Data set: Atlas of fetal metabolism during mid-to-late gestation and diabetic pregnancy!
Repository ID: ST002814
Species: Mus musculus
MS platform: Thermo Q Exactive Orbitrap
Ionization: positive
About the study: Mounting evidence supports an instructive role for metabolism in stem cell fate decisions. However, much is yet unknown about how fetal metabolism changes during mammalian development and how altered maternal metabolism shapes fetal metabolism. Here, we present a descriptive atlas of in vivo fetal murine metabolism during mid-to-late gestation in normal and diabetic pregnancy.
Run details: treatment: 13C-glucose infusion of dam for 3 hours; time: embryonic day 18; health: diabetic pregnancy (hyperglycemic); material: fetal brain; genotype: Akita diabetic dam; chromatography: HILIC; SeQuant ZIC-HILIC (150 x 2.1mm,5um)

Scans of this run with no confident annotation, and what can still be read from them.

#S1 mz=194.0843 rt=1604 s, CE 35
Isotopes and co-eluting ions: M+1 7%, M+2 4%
- very strong: 72.0815 [C4H10N+]	194.0846 [precursor]
- strong: 123.0112 [C3H7O3S+]	147.0805
- medium: 71.0736	87.0446 [C4H7O2+]	141.0215	148.1121
-> Likely formula C7H17NO4S ([M+H-H2O]+, ion C7H16NO3S+). This scan alone may not settle the call.
Structure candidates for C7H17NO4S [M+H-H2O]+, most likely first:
0.32 3-[2-hydroxypropyl(methyl)amino]propane-1-sulfonic acid, CC(O)CN(C)CCCS(=O)(=O)O
0.68 not listed

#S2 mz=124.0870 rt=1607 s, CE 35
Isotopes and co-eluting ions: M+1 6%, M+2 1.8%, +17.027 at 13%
- very strong: 124.0871 [precursor]
- weak: 61.9241	83.0608 [C4H7N2+]
-> Ion formula C6H10N3+; adduct and structure open. This scan alone may not settle the call.

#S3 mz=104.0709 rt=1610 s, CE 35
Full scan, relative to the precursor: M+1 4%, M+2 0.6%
- very strong: 86.0606 [C4H8NO+]	104.0710 [precursor]
- medium: 57.0344 [C3H5O+]	58.0659 [C3H8N+]	75.0447 [C3H7O2+]
-> [M+H]+ of C4H9NO2; best candidate, uncertain: 3-aminoisobutanoic acid, CC(CN)C(=O)O.
Structure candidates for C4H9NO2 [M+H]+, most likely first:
0.62 3-aminoisobutanoic acid, CC(CN)C(=O)O
0.38 not listed

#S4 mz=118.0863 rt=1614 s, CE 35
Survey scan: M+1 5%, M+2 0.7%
- very strong: 74.0608 [C3H8NO+]
- strong: 97.6666
-> Ion formula C5H12NO2+; adduct and structure open. This scan alone may not settle the call.

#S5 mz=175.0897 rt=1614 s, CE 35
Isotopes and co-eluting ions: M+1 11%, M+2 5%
- very strong: 88.0221 [C3H6NS+]	130.0323 [C5H8NOS+]
- medium: 52.0105	56.9149	87.0366	129.8934	175.0888 [precursor]
-> Tentative composition C7H15N2OS+.

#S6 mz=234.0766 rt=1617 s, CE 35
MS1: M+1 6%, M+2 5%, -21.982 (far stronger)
- very strong: 144.9930 [C3H6NaO3S+]
- strong: 234.0754 [precursor]
- medium: 112.0735 [C4H11NNaO+]	155.0697	173.0815	217.1076
-> [M+Na]+ of C7H17NO4S; best candidate, uncertain: C[N+](C)(CCO)CCCS(=O)(=O)[O-]. Likely class: Organic sulfonic acids and derivatives.
Structure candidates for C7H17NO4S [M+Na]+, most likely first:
0.59 C[N+](C)(CCO)CCCS(=O)(=O)[O-]
0.41 not listed

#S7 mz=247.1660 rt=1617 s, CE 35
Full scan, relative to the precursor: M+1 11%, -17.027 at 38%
- very strong: 124.0871 [C6H10N3+]
- medium: 148.0871 [C8H10N3+]	165.1134 [C8H13N4+]
-> Tentative composition C12H19N6+.

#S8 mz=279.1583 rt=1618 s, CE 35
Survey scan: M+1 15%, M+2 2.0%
- very strong: 149.0233 [C8H5O3+]
-> Tentatively Dibutyl phthalate, CCCCOC(=O)c1ccccc1C(=O)OCCCC or a related isomer (C16H22O4, [M+H]+). Likely class: Benzene and substituted derivatives.
Structure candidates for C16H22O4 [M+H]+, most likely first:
0.55 Dibutyl phthalate, CCCCOC(=O)c1ccccc1C(=O)OCCCC
0.11 Diisobutyl phthalate, CC(C)COC(=O)c1ccccc1C(=O)OCC(C)C
0.34 not listed
